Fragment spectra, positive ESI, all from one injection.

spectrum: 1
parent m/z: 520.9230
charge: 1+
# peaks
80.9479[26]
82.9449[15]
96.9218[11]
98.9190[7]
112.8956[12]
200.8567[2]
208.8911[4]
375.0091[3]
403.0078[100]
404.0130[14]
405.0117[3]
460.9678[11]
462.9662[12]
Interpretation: Reads as inorganic or metal-containing ion. (p = 0.65). Observed at 0.3 min.

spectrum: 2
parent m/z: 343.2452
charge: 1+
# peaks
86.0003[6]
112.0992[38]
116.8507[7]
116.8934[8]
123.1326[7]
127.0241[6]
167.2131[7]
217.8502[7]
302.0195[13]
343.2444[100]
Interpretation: Ion formula C17H36NaO5+; adduct and structure open. This ion alone may not settle the call. Observed at 5.9 min.

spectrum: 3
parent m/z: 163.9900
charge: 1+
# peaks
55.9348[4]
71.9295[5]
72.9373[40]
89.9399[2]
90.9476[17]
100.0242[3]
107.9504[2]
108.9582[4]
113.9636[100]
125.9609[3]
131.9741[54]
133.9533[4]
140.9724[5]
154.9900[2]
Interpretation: Reads as inorganic or metal-containing ion. (p = 0.80). Observed at 11.9 min.

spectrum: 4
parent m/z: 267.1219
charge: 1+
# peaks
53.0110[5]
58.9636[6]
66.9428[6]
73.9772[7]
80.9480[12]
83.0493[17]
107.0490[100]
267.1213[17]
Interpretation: Low-mass fragments fit 107.0490 C7H7O+, 83.0493 C5H7O+. Ranked ion formulas (unconfirmed): C14H19O5+ 0.18. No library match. Observed at 8.0 min.

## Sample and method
Species: Homo sapiens
Mass spectrometer: Q Exactive
Run details: method: C18 positive mode Q Exactive; material: blood plasma; clinical group: sleep deprivation; sampling clock time: 11:15; time: Visit1; extract: methanol-water (4:1)
Title: ONR Primary - Human-Plasma
Repository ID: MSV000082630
